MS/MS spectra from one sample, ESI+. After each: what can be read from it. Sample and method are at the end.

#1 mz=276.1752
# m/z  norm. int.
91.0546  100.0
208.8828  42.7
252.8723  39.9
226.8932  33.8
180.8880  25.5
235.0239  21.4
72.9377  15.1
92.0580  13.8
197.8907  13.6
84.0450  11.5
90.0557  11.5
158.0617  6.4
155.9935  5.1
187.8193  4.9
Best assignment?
Best ion formula, uncertain: C20H22N+. Some main peaks are unassigned, so the spectrum may be mixed. It comes off at 1.5 min.

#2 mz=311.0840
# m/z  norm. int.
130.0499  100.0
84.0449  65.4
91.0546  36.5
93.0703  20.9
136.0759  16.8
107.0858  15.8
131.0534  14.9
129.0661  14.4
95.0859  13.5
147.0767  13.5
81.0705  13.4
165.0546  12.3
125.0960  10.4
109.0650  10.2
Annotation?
Likely calcium adduct ion: CaC16H17NO3+. A better scan would help confirm this. Estimated probability 0.72. It comes off at 1.5 min.

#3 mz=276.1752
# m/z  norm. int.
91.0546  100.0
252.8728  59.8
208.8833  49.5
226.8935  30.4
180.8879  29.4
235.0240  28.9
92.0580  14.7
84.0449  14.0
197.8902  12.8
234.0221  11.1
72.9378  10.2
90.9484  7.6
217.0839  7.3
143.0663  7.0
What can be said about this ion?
Best ion formula, uncertain: C20H22N+. Some main peaks are unassigned, so the spectrum may be mixed. It comes off at 1.5 min.

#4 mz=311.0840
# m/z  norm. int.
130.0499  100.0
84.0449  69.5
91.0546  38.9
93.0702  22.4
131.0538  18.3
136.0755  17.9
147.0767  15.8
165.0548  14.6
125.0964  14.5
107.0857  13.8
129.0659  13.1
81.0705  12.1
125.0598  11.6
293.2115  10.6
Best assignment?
Likely calcium adduct ion: CaC16H17NO3+. A better scan would help confirm this. Estimated probability 0.72. It comes off at 1.5 min.

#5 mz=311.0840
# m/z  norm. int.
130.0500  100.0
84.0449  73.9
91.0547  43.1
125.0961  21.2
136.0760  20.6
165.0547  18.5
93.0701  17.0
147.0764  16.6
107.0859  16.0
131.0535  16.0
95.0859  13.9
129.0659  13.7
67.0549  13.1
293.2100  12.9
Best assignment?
Likely calcium adduct ion: CaC16H17NO3+. A better scan would help confirm this. Estimated probability 0.72. It comes off at 1.6 min.

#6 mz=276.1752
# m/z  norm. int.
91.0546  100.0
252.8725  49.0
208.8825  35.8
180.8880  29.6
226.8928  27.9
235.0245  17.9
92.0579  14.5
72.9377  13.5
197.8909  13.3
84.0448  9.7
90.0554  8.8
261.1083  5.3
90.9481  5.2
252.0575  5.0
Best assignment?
Best ion formula, uncertain: C20H22N+. Some main peaks are unassigned, so the spectrum may be mixed. It comes off at 1.6 min.

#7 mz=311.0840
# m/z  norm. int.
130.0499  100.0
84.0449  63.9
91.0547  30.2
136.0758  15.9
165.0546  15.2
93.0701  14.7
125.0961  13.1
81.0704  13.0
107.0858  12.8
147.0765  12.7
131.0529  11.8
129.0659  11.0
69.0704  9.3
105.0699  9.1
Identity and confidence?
Likely calcium adduct ion: CaC16H17NO3+. A better scan would help confirm this. Estimated probability 0.72. It comes off at 1.6 min.

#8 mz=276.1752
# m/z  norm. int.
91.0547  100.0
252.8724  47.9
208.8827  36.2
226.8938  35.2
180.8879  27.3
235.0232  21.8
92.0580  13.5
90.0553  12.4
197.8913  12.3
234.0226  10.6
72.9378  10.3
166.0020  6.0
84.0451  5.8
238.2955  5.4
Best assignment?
Best ion formula, uncertain: C20H22N+. Some main peaks are unassigned, so the spectrum may be mixed. It comes off at 1.6 min.

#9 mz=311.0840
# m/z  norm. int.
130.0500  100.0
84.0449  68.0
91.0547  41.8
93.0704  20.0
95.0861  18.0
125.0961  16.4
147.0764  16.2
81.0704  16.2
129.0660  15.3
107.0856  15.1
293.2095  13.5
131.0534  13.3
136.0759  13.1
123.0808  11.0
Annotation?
Likely calcium adduct ion: CaC16H17NO3+. A better scan would help confirm this. Estimated probability 0.72. It comes off at 1.6 min.

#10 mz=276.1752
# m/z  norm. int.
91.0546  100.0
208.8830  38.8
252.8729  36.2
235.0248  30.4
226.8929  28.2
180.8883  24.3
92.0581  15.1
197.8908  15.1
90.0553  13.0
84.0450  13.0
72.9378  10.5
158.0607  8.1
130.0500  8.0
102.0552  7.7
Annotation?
Best ion formula, uncertain: C20H22N+. Some main peaks are unassigned, so the spectrum may be mixed. It comes off at 1.6 min.

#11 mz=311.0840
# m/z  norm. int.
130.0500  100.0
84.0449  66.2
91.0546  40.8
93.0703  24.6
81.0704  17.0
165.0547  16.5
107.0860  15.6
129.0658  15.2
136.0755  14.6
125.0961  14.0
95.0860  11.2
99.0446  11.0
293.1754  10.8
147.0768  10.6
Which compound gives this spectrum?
Likely calcium adduct ion: CaC16H17NO3+. A better scan would help confirm this. Estimated probability 0.72. It comes off at 1.6 min.

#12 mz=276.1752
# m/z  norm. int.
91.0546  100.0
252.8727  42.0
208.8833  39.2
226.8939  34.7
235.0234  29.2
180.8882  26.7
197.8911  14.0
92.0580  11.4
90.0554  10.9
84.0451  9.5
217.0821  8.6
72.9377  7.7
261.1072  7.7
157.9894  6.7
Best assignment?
Best ion formula, uncertain: C20H22N+. Some main peaks are unassigned, so the spectrum may be mixed. It comes off at 1.6 min.

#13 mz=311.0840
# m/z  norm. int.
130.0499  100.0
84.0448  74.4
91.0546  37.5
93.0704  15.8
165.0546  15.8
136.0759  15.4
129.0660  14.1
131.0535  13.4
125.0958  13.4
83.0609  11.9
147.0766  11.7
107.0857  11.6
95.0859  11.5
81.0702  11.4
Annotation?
Likely calcium adduct ion: CaC16H17NO3+. A better scan would help confirm this. Estimated probability 0.72. It comes off at 1.6 min.

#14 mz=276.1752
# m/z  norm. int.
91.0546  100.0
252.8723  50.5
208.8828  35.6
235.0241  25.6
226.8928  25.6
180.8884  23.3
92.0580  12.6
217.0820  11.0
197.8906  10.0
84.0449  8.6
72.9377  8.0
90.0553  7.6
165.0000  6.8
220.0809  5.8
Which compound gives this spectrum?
Best ion formula, uncertain: C20H22N+. Some main peaks are unassigned, so the spectrum may be mixed. It comes off at 1.6 min.

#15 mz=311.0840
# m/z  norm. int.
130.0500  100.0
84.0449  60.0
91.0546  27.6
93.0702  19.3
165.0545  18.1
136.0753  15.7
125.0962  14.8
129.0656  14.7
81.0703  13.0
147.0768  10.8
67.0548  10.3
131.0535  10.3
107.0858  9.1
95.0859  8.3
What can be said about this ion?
Likely calcium adduct ion: CaC16H17NO3+. A better scan would help confirm this. Estimated probability 0.72. It comes off at 1.6 min.

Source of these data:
Mass spectrometer: Q Exactive Plus
Preparation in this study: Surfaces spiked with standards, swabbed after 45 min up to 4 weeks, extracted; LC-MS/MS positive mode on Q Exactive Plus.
Sample metadata: dose: 100 uM; run type: standard; material: phenylacetyl L-glutamine
Data set: Swabbing Project Massive Documents data
Accession: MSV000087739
